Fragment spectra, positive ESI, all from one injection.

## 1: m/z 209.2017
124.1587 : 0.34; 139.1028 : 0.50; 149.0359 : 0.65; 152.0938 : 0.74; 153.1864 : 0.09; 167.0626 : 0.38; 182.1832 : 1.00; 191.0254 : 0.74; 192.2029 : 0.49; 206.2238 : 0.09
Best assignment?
Reads as siloxane background ion. This scan alone may not settle the call. Confidence 0.86. Retention time: 30.9 min.

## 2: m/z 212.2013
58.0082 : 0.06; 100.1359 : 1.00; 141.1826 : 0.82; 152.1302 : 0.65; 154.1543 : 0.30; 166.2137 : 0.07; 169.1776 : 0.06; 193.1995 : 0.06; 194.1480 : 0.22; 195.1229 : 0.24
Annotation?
Tentative composition C13H26NO+. This scan alone may not settle the call. Retention time: 31.0 min.

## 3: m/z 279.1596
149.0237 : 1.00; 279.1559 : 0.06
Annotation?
Likely formula C16H22O4 ([M+H]+, ion C16H23O4+). Likely class: Benzene and substituted derivatives. Confidence 0.78. Retention time: 31.0 min.
Fragment ions: 149.0237 C8H5O3+
Possible structures for C16H22O4 [M+H]+ (probability): Dibutyl phthalate, CCCCOC(=O)c1ccccc1C(=O)OCCCC, p=30%; Diisobutyl phthalate, CC(C)COC(=O)c1ccccc1C(=O)OCC(C)C, p=7%; Octyl hydrogen phthalate, CCCCCCCCOC(=O)c1ccccc1C(=O)O, p=7%; something else, p=56%

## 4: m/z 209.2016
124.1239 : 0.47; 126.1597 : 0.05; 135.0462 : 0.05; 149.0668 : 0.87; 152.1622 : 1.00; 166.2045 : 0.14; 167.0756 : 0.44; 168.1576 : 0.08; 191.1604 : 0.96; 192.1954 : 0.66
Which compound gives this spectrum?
Reads as siloxane background ion. This scan alone may not settle the call. Confidence 0.91. Retention time: 31.1 min.

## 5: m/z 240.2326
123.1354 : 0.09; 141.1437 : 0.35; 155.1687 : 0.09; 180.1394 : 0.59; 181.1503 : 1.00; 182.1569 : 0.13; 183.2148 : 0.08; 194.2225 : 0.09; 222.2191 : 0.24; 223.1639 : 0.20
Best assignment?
Tentative composition C15H30NO+. This scan alone may not settle the call. Retention time: 31.2 min.

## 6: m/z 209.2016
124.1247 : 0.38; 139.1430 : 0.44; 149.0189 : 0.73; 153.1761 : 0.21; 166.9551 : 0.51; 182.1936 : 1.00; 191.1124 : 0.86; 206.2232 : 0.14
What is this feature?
Reads as siloxane background ion. This scan alone may not settle the call. Confidence 0.84. Retention time: 31.3 min.

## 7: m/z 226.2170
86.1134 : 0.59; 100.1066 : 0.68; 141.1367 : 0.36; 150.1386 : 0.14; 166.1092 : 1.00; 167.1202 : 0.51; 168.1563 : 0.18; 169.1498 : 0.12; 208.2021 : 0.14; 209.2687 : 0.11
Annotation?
Tentative composition C14H28NO+. This scan alone may not settle the call. Much of the strong signal is not assigned to this ion. Retention time: 31.3 min.

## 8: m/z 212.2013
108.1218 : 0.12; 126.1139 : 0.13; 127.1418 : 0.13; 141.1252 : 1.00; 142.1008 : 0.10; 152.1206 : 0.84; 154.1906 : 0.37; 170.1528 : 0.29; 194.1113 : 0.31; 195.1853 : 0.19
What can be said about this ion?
Tentative composition C13H26NO+. Retention time: 31.4 min.

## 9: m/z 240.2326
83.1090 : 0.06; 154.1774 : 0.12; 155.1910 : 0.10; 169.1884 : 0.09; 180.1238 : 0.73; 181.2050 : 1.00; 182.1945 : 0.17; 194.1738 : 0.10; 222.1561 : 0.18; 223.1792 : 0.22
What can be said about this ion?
Tentative composition C15H30NO+. This scan alone may not settle the call. Retention time: 31.4 min.

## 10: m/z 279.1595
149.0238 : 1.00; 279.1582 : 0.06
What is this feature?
Likely formula C16H22O4 ([M+H]+, ion C16H23O4+). Confidence 0.90. Retention time: 31.4 min.
Fragment ions: 149.0238 C8H5O3+; 279.1582 C16H23O4+ precursor
Possible structures for C16H22O4 [M+H]+ (probability): Diisobutyl phthalate, CC(C)COC(=O)c1ccccc1C(=O)OCC(C)C, p=30%; Dibutyl phthalate, CCCCOC(=O)c1ccccc1C(=O)OCCCC, p=7%; Octyl hydrogen phthalate, CCCCCCCCOC(=O)c1ccccc1C(=O)O, p=6%; something else, p=57%

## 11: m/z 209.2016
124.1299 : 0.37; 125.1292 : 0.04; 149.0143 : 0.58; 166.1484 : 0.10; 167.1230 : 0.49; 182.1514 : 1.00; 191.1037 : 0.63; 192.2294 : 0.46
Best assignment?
Tentative composition C13H25N2+. This scan alone may not settle the call. Retention time: 31.6 min.

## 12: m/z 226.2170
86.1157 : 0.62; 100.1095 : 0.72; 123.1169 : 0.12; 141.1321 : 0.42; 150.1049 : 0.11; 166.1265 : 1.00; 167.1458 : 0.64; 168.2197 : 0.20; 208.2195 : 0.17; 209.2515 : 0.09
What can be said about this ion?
Tentative composition C14H28NO+. This scan alone may not settle the call. Much of the strong signal is not assigned to this ion. Retention time: 31.7 min.

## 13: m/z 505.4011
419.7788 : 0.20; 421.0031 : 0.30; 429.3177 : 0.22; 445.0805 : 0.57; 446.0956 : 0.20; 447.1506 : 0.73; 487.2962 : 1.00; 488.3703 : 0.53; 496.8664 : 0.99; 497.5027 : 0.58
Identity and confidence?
Tentative composition C30H53N2O4+. This scan alone may not settle the call. Retention time: 31.7 min.

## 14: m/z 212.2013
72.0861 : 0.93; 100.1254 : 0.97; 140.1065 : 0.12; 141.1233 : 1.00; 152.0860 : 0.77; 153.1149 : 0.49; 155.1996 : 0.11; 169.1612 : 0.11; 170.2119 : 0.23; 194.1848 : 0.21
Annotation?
Tentative composition C13H26NO+. Retention time: 31.8 min.

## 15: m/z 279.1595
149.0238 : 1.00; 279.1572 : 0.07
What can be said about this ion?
Likely formula C16H22O4 ([M+H]+, ion C16H23O4+). Likely class: Benzene and substituted derivatives. Confidence 0.78. Retention time: 31.8 min.
Fragment ions: 149.0238 C8H5O3+; 279.1572 C16H23O4+ precursor
Possible structures for C16H22O4 [M+H]+ (probability): Dibutyl phthalate, CCCCOC(=O)c1ccccc1C(=O)OCCCC, p=30%; Octyl hydrogen phthalate, CCCCCCCCOC(=O)c1ccccc1C(=O)O, p=7%; Diisobutyl phthalate, CC(C)COC(=O)c1ccccc1C(=O)OCC(C)C, p=7%; something else, p=56%

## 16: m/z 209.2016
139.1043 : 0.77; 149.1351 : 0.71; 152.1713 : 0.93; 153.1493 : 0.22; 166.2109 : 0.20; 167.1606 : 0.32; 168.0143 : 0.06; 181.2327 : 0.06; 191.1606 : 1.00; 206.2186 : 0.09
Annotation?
Tentative composition C13H25N2+. This scan alone may not settle the call. Retention time: 31.8 min.

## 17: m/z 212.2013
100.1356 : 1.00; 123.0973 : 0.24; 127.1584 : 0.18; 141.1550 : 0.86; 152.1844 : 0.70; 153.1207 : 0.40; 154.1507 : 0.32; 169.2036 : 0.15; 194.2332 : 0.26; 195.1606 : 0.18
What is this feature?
Tentative composition C13H26NO+. This scan alone may not settle the call. Much of the strong signal is not assigned to this ion. Retention time: 31.9 min.

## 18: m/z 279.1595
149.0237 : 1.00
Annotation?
Likely formula C16H22O4 ([M+H]+, ion C16H23O4+). Likely class: Benzene and substituted derivatives. Confidence 0.78. Retention time: 32.0 min.
Fragment ions: 149.0237 C8H5O3+
Possible structures for C16H22O4 [M+H]+ (probability): Dibutyl phthalate, CCCCOC(=O)c1ccccc1C(=O)OCCCC, p=30%; Diisobutyl phthalate, CC(C)COC(=O)c1ccccc1C(=O)OCC(C)C, p=5%; Octyl hydrogen phthalate, CCCCCCCCOC(=O)c1ccccc1C(=O)O, p=5%; something else, p=60%

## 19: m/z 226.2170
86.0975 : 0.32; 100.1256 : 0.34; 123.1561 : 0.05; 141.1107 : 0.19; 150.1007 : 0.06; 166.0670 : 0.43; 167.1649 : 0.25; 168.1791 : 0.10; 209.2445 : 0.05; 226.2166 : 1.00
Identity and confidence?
Tentative composition C14H28NO+. Retention time: 32.1 min.

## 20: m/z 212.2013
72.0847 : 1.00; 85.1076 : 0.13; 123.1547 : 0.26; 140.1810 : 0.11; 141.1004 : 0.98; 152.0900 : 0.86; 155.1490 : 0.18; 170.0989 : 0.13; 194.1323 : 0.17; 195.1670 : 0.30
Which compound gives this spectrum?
Tentative composition C13H26NO+. This scan alone may not settle the call. Retention time: 32.1 min.

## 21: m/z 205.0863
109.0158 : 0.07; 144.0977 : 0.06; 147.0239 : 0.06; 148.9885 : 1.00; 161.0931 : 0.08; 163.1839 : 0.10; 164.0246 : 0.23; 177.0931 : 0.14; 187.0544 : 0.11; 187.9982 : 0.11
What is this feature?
Composition C12H13O3+; not identified further. This scan alone may not settle the call. Much of the strong signal is not assigned to this ion. Retention time: 32.2 min.

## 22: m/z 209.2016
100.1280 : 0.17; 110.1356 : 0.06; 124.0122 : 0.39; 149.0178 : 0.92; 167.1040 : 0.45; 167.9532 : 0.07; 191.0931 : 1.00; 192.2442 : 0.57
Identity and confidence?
Tentative composition C13H25N2+. This scan alone may not settle the call. Retention time: 32.2 min.

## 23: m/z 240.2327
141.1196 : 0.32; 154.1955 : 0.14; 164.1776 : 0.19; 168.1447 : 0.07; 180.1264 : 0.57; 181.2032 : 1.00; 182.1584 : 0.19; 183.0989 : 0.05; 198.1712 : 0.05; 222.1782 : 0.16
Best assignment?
Tentative composition C15H30NO+. This scan alone may not settle the call. Retention time: 32.3 min.

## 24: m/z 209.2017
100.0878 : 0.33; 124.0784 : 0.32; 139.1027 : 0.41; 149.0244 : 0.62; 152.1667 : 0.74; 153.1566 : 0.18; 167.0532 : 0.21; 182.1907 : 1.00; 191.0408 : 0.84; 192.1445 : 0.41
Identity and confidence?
Tentative composition C13H25N2+. Retention time: 32.4 min.

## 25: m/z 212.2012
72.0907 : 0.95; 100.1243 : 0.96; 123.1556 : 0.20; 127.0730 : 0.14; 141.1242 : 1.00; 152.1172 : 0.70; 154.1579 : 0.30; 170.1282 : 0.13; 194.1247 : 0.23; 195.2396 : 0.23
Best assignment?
Tentative composition C13H26NO+. Retention time: 32.5 min.

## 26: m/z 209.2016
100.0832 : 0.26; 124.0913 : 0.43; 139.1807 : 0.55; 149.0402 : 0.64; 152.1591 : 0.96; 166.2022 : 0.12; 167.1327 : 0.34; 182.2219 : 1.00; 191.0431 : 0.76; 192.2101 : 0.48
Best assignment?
Reads as siloxane background ion. This scan alone may not settle the call. Confidence 0.93. Retention time: 32.6 min.

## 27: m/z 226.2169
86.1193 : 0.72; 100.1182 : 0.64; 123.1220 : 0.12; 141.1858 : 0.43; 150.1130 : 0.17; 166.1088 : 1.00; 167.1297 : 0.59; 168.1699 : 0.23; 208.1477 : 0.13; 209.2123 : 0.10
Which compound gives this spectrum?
No annotation. Retention time: 32.7 min.

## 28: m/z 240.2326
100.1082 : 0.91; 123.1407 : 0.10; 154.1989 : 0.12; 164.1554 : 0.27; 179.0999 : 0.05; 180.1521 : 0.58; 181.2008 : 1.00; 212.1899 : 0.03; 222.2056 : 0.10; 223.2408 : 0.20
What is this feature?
Tentative composition C15H30NO+. This scan alone may not settle the call. Retention time: 32.7 min.

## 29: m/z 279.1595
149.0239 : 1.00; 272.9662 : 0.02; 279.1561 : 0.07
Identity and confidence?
Likely formula C16H22O4 ([M+H]+, ion C16H23O4+). Confidence 0.78. Retention time: 32.7 min.
Fragment ions: 149.0239 C8H5O3+
Possible structures for C16H22O4 [M+H]+ (probability): Dibutyl phthalate, CCCCOC(=O)c1ccccc1C(=O)OCCCC, p=30%; Diisobutyl phthalate, CC(C)COC(=O)c1ccccc1C(=O)OCC(C)C, p=6%; Octyl hydrogen phthalate, CCCCCCCCOC(=O)c1ccccc1C(=O)O, p=6%; something else, p=58%

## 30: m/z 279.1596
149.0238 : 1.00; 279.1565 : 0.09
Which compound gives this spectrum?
Likely formula C16H22O4 ([M+H]+, ion C16H23O4+). Confidence 0.78. Retention time: 32.9 min.
Fragment ions: 149.0238 C8H5O3+; 279.1565 C16H23O4+ precursor
Possible structures for C16H22O4 [M+H]+ (probability): Dibutyl phthalate, CCCCOC(=O)c1ccccc1C(=O)OCCCC, p=30%; Diisobutyl phthalate, CC(C)COC(=O)c1ccccc1C(=O)OCC(C)C, p=7%; Octyl hydrogen phthalate, CCCCCCCCOC(=O)c1ccccc1C(=O)O, p=6%; something else, p=57%

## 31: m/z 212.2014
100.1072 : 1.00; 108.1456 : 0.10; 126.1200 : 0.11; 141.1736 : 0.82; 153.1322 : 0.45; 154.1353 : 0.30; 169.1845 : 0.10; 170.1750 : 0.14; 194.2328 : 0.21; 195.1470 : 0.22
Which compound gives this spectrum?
Tentative composition C13H26NO+. This scan alone may not settle the call. Retention time: 33.3 min.

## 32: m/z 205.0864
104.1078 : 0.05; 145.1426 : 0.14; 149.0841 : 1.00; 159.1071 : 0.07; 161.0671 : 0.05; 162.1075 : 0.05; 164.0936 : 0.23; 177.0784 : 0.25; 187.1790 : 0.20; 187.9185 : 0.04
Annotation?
Tentative composition C12H13O3+. This scan alone may not settle the call. Much of the strong signal is not assigned to this ion. Retention time: 33.3 min.

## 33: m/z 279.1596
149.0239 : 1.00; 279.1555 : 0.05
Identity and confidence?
Likely formula C16H22O4 ([M+H]+, ion C16H23O4+). Confidence 0.78. Retention time: 33.3 min.
Fragment ions: 149.0239 C8H5O3+
Possible structures for C16H22O4 [M+H]+ (probability): Dibutyl phthalate, CCCCOC(=O)c1ccccc1C(=O)OCCCC, p=30%; Diisobutyl phthalate, CC(C)COC(=O)c1ccccc1C(=O)OCC(C)C, p=7%; Octyl hydrogen phthalate, CCCCCCCCOC(=O)c1ccccc1C(=O)O, p=6%; something else, p=57%

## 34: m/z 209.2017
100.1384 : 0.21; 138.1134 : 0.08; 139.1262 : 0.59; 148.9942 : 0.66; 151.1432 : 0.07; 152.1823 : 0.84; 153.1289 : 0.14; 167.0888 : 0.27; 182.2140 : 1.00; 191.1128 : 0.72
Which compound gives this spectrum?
Tentative composition C13H25N2+. This scan alone may not settle the call. Retention time: 33.3 min.

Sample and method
Acquired on: LTQ Velos ETD
Run type: pooled QC
Method: LC-MS/MS lipidomics, positive mode
Dataset: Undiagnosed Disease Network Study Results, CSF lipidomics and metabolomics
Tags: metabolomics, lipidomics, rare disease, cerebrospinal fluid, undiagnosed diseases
